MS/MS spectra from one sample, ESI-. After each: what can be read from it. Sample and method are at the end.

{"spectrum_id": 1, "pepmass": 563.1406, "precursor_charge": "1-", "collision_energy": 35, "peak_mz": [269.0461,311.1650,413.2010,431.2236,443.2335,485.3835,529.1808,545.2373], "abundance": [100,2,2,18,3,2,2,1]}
Tentative composition C26H27O14-. This scan alone may not settle the call. Confidence 0.77. RT 71.4 min.
Chance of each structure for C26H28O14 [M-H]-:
  0.19 Schaftoside, O=c1cc(-c2ccc(O)cc2)oc2c(C3OCC(O)C(O)C3O)c(O)c(C3OC(CO)C(O)C(O)C3O)c(O)c12
  0.81 other
Annotated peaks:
  269.0461 C15H9O5-

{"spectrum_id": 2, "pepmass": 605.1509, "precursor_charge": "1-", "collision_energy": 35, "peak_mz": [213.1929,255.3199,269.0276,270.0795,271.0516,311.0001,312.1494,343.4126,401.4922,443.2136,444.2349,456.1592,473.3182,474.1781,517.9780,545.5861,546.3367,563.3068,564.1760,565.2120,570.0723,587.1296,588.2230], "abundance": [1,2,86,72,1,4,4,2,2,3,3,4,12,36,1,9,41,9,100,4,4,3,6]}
Tentative composition C28H29O15-. This scan alone may not settle the call. Some main peaks are unassigned, so the spectrum may be mixed. RT 71.4 min.

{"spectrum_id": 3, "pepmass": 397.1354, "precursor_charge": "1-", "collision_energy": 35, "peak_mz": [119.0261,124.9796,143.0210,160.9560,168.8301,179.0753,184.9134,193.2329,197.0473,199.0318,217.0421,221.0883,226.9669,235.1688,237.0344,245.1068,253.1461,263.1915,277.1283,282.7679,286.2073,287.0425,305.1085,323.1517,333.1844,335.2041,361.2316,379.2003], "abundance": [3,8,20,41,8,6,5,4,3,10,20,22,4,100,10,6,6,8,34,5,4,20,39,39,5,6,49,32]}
Tentative composition C15H25O12-. This scan alone may not settle the call. Some main peaks are unassigned, so the spectrum may be mixed. RT 72.1 min.

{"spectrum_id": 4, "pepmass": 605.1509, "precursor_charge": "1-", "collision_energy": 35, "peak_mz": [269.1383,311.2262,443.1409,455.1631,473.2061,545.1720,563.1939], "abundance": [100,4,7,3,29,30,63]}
Tentative composition C28H29O15-. This scan alone may not settle the call. Some main peaks are unassigned, so the spectrum may be mixed. RT 71.8 min.

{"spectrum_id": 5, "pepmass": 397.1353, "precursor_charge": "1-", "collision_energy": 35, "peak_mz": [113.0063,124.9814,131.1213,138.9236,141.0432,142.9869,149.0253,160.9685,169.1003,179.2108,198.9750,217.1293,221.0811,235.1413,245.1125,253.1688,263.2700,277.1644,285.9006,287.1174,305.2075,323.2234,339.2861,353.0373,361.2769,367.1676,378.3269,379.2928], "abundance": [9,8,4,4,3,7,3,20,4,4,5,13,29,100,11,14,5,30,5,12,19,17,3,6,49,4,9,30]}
Tentative composition C15H25O12-. This scan alone may not settle the call. Some main peaks are unassigned, so the spectrum may be mixed. RT 72.0 min.

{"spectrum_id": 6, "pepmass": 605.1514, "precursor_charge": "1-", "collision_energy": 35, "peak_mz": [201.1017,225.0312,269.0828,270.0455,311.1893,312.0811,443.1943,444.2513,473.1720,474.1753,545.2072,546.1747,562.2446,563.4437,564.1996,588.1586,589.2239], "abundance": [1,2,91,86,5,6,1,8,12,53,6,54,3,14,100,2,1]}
Tentative composition C28H29O15-. This scan alone may not settle the call. Some main peaks are unassigned, so the spectrum may be mixed. RT 72.1 min.

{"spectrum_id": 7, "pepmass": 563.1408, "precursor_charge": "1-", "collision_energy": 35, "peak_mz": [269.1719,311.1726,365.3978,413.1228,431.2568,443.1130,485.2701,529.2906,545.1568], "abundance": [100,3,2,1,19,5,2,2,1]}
Tentative composition C26H27O14-. This scan alone may not settle the call. Some main peaks are unassigned, so the spectrum may be mixed. RT 71.0 min.

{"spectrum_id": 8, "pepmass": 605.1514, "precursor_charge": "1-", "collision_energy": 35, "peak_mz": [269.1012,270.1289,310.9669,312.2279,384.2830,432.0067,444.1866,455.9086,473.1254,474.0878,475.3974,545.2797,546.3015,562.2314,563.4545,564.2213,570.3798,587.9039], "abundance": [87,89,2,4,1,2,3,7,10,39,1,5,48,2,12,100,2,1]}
Tentative composition C28H29O15-. This scan alone may not settle the call. Some main peaks are unassigned, so the spectrum may be mixed. RT 72.2 min.

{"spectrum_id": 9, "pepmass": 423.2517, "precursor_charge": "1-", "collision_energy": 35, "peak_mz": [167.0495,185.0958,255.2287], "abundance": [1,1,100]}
Tentative composition C20H40O7P-. RT 71.1 min.

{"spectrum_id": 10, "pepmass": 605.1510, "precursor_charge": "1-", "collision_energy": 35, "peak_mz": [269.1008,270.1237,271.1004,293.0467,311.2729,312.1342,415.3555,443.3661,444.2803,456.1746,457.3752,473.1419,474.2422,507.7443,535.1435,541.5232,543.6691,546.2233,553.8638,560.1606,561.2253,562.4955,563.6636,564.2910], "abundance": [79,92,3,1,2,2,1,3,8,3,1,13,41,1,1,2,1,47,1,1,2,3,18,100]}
Tentative composition C28H29O15-. This scan alone may not settle the call. Some main peaks are unassigned, so the spectrum may be mixed. RT 71.3 min.

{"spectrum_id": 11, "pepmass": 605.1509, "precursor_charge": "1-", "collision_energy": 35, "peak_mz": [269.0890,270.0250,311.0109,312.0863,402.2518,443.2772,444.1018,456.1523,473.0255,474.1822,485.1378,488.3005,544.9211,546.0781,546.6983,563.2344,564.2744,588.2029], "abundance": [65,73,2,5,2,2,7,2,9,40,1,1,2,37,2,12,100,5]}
Tentative composition C28H29O15-. This scan alone may not settle the call. Some main peaks are unassigned, so the spectrum may be mixed. RT 71.8 min.

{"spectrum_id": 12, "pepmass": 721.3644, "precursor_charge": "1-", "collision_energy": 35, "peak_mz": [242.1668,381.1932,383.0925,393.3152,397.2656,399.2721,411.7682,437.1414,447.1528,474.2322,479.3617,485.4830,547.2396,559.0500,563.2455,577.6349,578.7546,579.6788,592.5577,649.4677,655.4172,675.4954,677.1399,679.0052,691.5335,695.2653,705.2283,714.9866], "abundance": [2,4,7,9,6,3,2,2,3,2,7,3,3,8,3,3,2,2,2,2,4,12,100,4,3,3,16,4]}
Tentative composition C34H57O16-. Some main peaks are unassigned, so the spectrum may be mixed. RT 72.0 min.

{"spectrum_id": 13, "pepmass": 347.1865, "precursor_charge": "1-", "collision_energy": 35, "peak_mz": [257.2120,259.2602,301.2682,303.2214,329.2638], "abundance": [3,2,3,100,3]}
Ion formula C20H27O5-; adduct and structure open. This scan alone may not settle the call. Some main peaks are unassigned, so the spectrum may be mixed. RT 71.7 min.

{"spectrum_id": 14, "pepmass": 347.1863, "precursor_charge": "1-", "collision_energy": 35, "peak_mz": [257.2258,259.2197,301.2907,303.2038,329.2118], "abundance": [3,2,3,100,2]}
Ion formula C20H27O5-; adduct and structure open. This scan alone may not settle the call. Some main peaks are unassigned, so the spectrum may be mixed. RT 71.7 min.

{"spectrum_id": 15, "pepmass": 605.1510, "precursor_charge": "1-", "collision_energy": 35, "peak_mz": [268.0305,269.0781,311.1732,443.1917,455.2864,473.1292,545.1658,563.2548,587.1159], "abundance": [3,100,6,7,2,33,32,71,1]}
Tentative composition C28H29O15-. This scan alone may not settle the call. Some main peaks are unassigned, so the spectrum may be mixed. RT 71.3 min.

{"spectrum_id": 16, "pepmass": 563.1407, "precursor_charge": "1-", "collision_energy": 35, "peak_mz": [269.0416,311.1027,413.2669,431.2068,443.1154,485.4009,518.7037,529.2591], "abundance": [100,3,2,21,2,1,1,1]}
Ion formula C26H27O14-; adduct and structure open. This scan alone may not settle the call. RT 71.5 min.

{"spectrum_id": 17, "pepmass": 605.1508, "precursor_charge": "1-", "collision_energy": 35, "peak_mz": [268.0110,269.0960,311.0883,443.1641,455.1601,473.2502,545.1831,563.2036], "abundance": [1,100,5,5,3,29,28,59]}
Tentative composition C28H29O15-. This scan alone may not settle the call. Some main peaks are unassigned, so the spectrum may be mixed. RT 71.7 min.

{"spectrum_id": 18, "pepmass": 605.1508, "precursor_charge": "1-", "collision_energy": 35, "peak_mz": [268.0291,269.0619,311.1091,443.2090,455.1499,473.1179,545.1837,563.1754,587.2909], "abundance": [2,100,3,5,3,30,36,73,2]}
Tentative composition C28H29O15-. This scan alone may not settle the call. Some main peaks are unassigned, so the spectrum may be mixed. RT 71.4 min.

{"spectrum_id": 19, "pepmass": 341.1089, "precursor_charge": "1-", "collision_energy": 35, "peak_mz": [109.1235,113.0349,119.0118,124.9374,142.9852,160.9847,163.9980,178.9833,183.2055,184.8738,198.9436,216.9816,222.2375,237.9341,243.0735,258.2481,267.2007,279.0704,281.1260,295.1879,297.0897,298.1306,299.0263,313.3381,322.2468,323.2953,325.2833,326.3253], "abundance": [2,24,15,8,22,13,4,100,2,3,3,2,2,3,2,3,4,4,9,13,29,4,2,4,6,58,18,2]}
Tentative composition C12H21O11-. Some main peaks are unassigned, so the spectrum may be mixed. RT 71.1 min.

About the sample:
Listed for the study as a whole: Petroselinum crispum, blank sample
Mass spectrometer: LTQ-FT (Thermo Fisher Scientific)
Sample: cultivar: Paramount; organism: Petroselinum crispum; tissue: shoot
Title: LC-MS analysis of parsley
Repository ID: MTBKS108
